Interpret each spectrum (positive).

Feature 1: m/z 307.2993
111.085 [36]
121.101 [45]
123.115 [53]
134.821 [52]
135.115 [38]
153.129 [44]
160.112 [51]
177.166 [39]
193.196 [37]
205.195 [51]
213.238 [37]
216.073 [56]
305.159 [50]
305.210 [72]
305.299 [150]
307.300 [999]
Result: Low-mass fragments fit 153.129 C10H17O+. Formula: undetermined. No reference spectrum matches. Eluted at 10.6 min.

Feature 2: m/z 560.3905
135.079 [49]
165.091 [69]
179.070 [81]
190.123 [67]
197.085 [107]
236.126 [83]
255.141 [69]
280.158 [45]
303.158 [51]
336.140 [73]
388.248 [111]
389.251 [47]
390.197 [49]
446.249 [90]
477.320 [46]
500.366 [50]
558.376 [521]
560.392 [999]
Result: C31H55NNaO6+; most likely C31H55NO6 as [M+Na]+. No structure assigned. This scan alone may not settle the call. Estimated probability 0.76. Eluted at 10.3 min.
Peak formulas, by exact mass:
m/z 135.079 C7H12NaO+
m/z 165.091 C10H13O2+
m/z 179.070 C10H11O3+
m/z 190.123 C12H16NO+
m/z 236.126 C11H19NNaO3+
m/z 336.140 C15H23NNaO6+
m/z 388.248 C21H35NNaO4+
m/z 446.249 C23H37NNaO6+
m/z 560.392 precursor

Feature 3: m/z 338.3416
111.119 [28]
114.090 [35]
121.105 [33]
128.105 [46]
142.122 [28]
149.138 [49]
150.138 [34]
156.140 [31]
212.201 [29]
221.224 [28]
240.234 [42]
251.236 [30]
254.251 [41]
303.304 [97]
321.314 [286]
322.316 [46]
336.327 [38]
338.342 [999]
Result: C22H44NO+; most likely C22H43NO as [M+H]+. No structure assigned. Class: Fatty Acyls. Estimated probability 0.90. Eluted at 10.6 min.
Peak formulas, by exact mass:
m/z 142.122 C8H16NO+
m/z 212.201 C13H26NO+
m/z 240.234 C15H30NO+ loss of C7H14
m/z 251.236 C17H31O+ loss of C5H13N
m/z 303.304 C22H39+ loss of H2O + NH3
m/z 321.314 C22H41O+ loss of NH3
m/z 338.342 precursor

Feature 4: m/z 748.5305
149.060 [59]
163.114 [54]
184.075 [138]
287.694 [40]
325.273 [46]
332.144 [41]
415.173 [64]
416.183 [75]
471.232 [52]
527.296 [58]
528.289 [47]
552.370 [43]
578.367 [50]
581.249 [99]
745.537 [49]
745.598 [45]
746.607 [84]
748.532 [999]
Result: Tentative composition C43H75NO7P+. This scan alone may not settle the call. Eluted at 10.8 min.

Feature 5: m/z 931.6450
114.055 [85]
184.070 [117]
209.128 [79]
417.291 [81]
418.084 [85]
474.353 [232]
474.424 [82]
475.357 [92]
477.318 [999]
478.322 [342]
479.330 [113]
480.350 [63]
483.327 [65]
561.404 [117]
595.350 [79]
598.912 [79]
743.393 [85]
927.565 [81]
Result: C52H92NaO12+; most likely C26H46O6 as [2M+Na]+. No structure assigned. Another ion of the same compound would help confirm this. Estimated probability 0.81. Eluted at 10.4 min.
Peak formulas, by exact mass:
m/z 561.404 C30H57O9+

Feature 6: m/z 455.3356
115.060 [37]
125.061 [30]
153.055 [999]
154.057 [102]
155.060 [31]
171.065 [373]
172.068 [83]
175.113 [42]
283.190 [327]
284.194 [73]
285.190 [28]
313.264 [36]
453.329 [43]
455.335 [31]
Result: C26H47O6+; most likely C26H46O6 as [M+H]+. No structure assigned. Another ion of the same compound would help confirm this. Estimated probability 0.73. Eluted at 10.3 min.
Peak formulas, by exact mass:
m/z 153.055 C8H9O3+
m/z 171.065 C8H11O4+
m/z 175.113 C12H15O+
m/z 283.190 C16H27O4+

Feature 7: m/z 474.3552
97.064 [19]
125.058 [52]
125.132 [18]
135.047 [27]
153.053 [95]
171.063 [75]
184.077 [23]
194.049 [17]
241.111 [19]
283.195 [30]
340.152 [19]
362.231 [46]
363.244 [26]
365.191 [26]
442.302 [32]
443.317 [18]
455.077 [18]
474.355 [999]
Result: Tentative composition C29H48NO4+. This scan alone may not settle the call. Eluted at 10.4 min.

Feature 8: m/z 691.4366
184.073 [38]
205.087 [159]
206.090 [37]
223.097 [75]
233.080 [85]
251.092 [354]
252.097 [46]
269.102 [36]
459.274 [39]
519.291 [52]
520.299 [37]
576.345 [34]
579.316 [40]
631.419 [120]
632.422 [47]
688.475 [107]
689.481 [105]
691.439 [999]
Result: Tentative composition C37H64NaO10+. Estimated probability 0.59. Eluted at 10.8 min.
Peak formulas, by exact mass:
m/z 205.087 C12H13O3+
m/z 223.097 C12H15O4+
m/z 459.274 C25H40NaO6+
m/z 519.291 C27H44NaO8+
m/z 579.316 C29H48NaO10+
m/z 631.419 C35H60NaO8+ loss of C2H4O2
m/z 691.439 precursor

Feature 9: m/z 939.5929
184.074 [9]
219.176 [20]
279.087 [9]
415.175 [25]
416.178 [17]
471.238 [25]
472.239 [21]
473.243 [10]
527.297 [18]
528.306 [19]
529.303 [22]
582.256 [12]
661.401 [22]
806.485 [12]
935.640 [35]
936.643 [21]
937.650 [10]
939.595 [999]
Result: Tentative composition C56H84NaO10+. Estimated probability 0.83. Eluted at 10.7 min.
Peak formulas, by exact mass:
m/z 219.176 C15H23O+
m/z 279.087 C14H15O6+
m/z 527.297 C29H44NaO7+
m/z 661.401 C37H57O10+
m/z 939.595 precursor

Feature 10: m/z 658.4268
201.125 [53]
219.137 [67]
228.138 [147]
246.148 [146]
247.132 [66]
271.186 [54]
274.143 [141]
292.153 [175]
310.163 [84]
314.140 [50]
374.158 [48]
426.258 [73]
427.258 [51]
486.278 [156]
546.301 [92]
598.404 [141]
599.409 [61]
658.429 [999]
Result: Losses from the precursor: C2H4O2 to 598.404. Formula: undetermined. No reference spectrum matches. Eluted at 10.4 min.

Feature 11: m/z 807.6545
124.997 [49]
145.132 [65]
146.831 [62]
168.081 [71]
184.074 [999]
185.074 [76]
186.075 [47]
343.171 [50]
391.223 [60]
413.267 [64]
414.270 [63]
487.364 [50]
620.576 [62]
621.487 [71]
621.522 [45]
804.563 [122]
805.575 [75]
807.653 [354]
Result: C44H92N2O8P+; most likely C44H88NO8P as [M+NH4]+. No structure assigned. Estimated probability 0.90. Eluted at 10.5 min.
Peak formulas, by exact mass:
m/z 124.997 C4HN2O3+
m/z 168.081 C12H10N+
m/z 184.074 C5H15NO4P+
m/z 620.576 C36H79NO4P+
m/z 621.487 C34H70O7P+
m/z 621.522 C35H74O6P+
m/z 807.653 precursor

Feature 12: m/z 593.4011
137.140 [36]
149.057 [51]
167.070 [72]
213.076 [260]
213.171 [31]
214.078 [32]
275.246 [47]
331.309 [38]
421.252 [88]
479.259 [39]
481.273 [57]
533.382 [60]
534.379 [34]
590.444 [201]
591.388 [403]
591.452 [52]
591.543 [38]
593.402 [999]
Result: Tentative composition C32H58NaO8+. This scan alone may not settle the call. Eluted at 10.8 min.

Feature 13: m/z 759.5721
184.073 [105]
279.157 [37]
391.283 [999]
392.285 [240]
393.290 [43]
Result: Tentative composition C44H80NaO8+. Estimated probability 0.78. Eluted at 10.5 min.

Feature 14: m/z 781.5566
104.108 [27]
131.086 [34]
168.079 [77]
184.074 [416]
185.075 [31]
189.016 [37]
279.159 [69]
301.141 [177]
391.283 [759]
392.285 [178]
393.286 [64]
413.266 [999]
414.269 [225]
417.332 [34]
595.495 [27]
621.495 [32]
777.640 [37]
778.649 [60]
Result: Ion formula C44H79NO8P+; adduct and structure open. What was isolated is the M+1 isotope of that ion. Estimated probability 0.94. Eluted at 10.5 min.

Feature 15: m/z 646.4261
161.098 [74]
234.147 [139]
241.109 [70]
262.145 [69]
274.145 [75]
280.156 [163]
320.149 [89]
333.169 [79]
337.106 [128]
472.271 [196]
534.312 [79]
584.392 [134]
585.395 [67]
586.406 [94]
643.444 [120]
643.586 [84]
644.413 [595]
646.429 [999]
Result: Tentative composition C35H61NNaO8+. This scan alone may not settle the call. Estimated probability 0.60. Eluted at 10.2 min.
Peak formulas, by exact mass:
m/z 234.147 C12H21NNaO2+
m/z 241.109 C12H17O5+
m/z 262.145 C15H20NO3+
m/z 274.145 C16H20NO3+
m/z 280.156 C15H22NO4+
m/z 472.271 C25H39NNaO6+
m/z 586.406 C33H57NNaO6+ loss of C2H4O2
m/z 646.429 precursor

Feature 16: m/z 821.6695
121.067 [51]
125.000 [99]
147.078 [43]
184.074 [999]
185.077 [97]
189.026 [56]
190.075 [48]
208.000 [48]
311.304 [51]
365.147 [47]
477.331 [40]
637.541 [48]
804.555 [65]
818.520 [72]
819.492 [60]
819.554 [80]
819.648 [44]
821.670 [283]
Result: Tentative composition C45H94N2O8P+. Estimated probability 0.62. Eluted at 10.4 min.
Peak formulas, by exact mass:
m/z 125.000 C2H6O4P+
m/z 184.074 C5H15NO4P+
m/z 189.026 C2H10N2O6P+
m/z 208.000 C5H7NO6P+
m/z 311.304 C19H39N2O+
m/z 821.670 precursor

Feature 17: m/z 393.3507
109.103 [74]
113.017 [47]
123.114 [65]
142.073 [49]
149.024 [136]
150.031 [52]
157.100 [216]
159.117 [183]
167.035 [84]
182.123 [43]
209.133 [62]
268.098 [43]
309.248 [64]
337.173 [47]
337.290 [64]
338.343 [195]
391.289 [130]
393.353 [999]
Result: Losses from the precursor: C4H8 to 337.290. Low-mass fragments fit 159.117 C12H15+, 109.103 C8H13+. Formula: undetermined. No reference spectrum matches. Eluted at 10.6 min.

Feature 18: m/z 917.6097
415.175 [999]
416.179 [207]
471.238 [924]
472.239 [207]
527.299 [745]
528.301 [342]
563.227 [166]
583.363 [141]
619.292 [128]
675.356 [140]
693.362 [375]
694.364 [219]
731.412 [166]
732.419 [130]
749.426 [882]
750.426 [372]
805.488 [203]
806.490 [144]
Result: [M+H]+ of C56H84O10; best candidate, uncertain: CC(C)(C)c1cc(CCC(=O)OCC(CO)(COC(=O)CCc2cc(C(C)(C)C)c(O)c(C(C)(C)C)c2)COC(=O)CCc2cc(C(C)(C)C)c(O)c(C(C)(C)C)c2)cc(C(C)(C)C)c1O. Estimated probability 0.66. Eluted at 10.8 min.
Ranked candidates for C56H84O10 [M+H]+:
CC(C)(C)c1cc(CCC(=O)OCC(CO)(COC(=O)CCc2cc(C(C)(C)C)c(O)c(C(C)(C)C)c2)COC(=O)CCc2cc(C(C)(C)C)c(O)c(C(C)(C)C)c2)cc(C(C)(C)C)c1O: 66%
not listed: 34%
Peak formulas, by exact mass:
m/z 415.175 C23H27O7+
m/z 471.238 C27H35O7+
m/z 527.299 C31H43O7+
m/z 563.227 C32H35O9+
m/z 583.363 C35H51O7+
m/z 619.292 C36H43O9+
m/z 675.356 C40H51O9+
m/z 693.362 C40H53O10+
m/z 731.412 C44H59O9+
m/z 749.426 C44H61O10+
m/z 805.488 C48H69O10+

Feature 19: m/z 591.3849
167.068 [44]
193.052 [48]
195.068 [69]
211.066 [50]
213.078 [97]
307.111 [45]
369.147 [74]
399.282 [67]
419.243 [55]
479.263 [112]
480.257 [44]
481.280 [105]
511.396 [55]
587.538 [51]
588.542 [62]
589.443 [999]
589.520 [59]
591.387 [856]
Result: Tentative composition C32H56NaO8+. This scan alone may not settle the call. Eluted at 10.7 min.

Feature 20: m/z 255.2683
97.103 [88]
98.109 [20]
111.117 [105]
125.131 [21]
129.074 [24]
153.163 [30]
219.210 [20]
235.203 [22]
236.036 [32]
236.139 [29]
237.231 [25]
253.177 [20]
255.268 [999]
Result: Tentative composition C17H35O+. Estimated probability 0.81. Eluted at 10.3 min.
Ranked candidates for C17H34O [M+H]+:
heptadec-16-en-7-ol, C=CCCCCCCCCC(O)CCCCCC: 14%
not listed: 86%
Peak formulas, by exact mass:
m/z 97.103 C7H13+
m/z 111.117 C8H15+
m/z 153.163 C11H21+
m/z 255.268 precursor

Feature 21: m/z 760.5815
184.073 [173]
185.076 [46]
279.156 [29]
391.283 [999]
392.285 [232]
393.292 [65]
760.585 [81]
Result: Tentative composition C44H80NaO8+. What was isolated is the M+1 isotope of that ion. Estimated probability 0.70. Eluted at 10.5 min.

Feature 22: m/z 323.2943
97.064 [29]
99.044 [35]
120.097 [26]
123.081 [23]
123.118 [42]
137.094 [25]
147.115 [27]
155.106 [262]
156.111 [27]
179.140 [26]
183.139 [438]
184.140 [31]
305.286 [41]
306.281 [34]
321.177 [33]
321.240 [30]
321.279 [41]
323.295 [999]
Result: C21H39O2+; most likely C21H38O2 as [M+H]+. No structure assigned. Estimated probability 0.81. Eluted at 10.6 min.
Peak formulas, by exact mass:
m/z 97.064 C6H9O+
m/z 99.044 C5H7O2+
m/z 123.081 C8H11O+
m/z 123.118 C9H15+
m/z 155.106 C9H15O2+
m/z 183.139 C11H19O2+
m/z 305.286 C21H37O+ loss of H2O
m/z 323.295 precursor

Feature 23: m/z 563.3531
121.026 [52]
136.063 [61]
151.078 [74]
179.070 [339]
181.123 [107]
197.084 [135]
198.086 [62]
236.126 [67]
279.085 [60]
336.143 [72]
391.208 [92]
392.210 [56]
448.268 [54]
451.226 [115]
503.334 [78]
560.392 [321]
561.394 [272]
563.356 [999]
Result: Tentative composition C30H52NaO8+. Eluted at 10.2 min.

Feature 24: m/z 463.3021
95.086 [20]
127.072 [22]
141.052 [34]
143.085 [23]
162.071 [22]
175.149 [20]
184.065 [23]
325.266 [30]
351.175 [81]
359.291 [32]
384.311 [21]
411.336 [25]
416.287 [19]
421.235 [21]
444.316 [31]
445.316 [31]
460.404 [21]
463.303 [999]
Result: Tentative composition C25H44NaO6+. Eluted at 10.1 min.

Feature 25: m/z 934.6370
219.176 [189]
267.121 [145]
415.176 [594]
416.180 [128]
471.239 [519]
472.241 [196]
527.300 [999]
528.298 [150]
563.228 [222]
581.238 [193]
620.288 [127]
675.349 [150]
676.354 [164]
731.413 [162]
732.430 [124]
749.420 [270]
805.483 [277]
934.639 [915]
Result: [M+NH4]+ of C56H84O10; a weak lead is CC(C)(C)c1cc(CCC(=O)OCC(CO)(COC(=O)CCc2cc(C(C)(C)C)c(O)c(C(C)(C)C)c2)COC(=O)CCc2cc(C(C)(C)C)c(O)c(C(C)(C)C)c2)cc(C(C)(C)C)c1O or something close to it. Another ion of the same compound would help confirm this. Estimated probability 0.51. Eluted at 10.8 min.
Peak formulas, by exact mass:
m/z 219.176 C15H23O+
m/z 267.121 C14H19O5+
m/z 415.176 C23H27O7+
m/z 471.239 C27H35O7+
m/z 527.300 C31H43O7+
m/z 528.298 C30H42NO7+
m/z 581.238 C32H37O10+
m/z 934.639 precursor

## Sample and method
Organism or sample type: Tunicata
Acquired on: Bruker Maxis qTOF
Preparation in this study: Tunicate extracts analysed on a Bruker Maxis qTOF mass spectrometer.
Material: tunicate extract
Setting: South Africa marine collection
Method: Bruker Maxis qTOF
Project: South African Tunicate Collection
Repository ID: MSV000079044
